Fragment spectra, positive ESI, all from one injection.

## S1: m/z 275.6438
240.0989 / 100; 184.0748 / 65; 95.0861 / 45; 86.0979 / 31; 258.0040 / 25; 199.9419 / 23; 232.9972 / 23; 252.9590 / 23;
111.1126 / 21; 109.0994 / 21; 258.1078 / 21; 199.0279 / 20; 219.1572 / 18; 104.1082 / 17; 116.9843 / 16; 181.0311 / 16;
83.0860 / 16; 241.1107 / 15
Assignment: No confident formula. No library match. tR 432 s.

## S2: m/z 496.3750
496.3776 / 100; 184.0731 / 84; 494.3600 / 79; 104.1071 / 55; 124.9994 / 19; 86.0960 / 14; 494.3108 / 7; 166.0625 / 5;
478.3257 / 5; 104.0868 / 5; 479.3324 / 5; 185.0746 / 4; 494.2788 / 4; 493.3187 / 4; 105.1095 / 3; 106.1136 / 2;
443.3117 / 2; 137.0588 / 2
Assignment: Likely the lipid LPC O-17:0 (C25H54NO6P, [M+H]+). Confidence 0.73. tR 508 s.
Fragment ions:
496.3776 = C25H55NO6P+ (precursor)
184.0731 = C5H15NO4P+
166.0625 = C5H13NO3P+
124.9994 = C2H6O4P+
104.1071 = C5H14NO+
86.0960 = C5H12N+

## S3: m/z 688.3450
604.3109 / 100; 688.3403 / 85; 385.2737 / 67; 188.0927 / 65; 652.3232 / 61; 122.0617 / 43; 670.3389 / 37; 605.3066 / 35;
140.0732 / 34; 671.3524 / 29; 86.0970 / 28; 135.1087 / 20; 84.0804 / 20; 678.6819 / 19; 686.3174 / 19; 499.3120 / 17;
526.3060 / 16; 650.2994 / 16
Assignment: Mass differences fit 2 H2O to 652.3232. Low-mass fragments fit 86.0970 C5H12N+, 84.0804 C5H10N+. Possible markers: 86.0970 (leucine or isoleucine immonium), 84.0804 (lysine or pipecolate immonium). No confident formula. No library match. tR 438 s.

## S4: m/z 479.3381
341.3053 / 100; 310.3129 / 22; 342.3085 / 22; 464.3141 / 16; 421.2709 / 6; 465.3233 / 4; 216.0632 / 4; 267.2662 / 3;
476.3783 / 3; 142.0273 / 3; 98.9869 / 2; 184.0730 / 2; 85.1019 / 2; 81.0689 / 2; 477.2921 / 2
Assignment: Formula candidates: C28H47O6+ 0.80; C29H43N4O2+ 0.10. The first would be C28H46O6 as [M+H]+. Under C28H47O6+: assigned ions: 465.3233 C27H45O6+, 341.3053 C21H41O3+. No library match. tR 513 s.

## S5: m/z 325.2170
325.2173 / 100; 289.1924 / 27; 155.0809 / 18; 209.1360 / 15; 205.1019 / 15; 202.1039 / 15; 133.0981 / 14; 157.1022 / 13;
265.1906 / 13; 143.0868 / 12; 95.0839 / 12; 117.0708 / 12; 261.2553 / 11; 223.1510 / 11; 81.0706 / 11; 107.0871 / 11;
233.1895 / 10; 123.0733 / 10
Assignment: Best ion formula, uncertain: C22H29O2+. tR 423 s.

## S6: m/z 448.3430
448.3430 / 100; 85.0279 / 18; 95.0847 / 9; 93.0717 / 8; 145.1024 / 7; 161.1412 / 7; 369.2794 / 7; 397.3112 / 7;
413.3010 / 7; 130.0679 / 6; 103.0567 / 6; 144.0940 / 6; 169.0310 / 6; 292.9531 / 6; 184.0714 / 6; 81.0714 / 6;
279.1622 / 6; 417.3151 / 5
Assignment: Low-mass fragments fit 85.0279 C4H5O2+. No confident formula. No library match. tR 471 s.

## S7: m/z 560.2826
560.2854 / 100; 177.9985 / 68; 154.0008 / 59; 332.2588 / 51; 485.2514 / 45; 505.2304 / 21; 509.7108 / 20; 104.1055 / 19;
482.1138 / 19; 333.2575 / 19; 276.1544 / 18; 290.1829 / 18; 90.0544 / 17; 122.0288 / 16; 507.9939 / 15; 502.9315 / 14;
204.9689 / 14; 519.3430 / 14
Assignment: Mass differences fit C2H5NO2 to 485.2514. No confident formula. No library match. tR 431 s.

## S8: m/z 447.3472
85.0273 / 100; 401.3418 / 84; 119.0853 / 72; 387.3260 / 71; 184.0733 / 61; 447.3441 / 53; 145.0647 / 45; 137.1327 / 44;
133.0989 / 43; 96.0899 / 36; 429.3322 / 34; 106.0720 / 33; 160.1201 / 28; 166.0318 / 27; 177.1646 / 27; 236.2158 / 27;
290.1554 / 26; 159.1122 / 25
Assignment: Mass differences fit CH2O2 to 401.3418, C2H4O2 to 387.3260. Low-mass fragments fit 137.1327 C10H17+, 119.0853 C9H11+. No confident formula. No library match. tR 488 s.

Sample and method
Species: Homo sapiens
Acquired on: maXis 4G
Study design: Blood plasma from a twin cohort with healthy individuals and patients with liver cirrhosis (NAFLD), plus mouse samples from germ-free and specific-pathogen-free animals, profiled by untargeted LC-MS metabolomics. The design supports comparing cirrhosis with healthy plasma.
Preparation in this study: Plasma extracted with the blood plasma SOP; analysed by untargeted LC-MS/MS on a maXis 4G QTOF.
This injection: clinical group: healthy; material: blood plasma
Study: Nobel twin study blood plasma
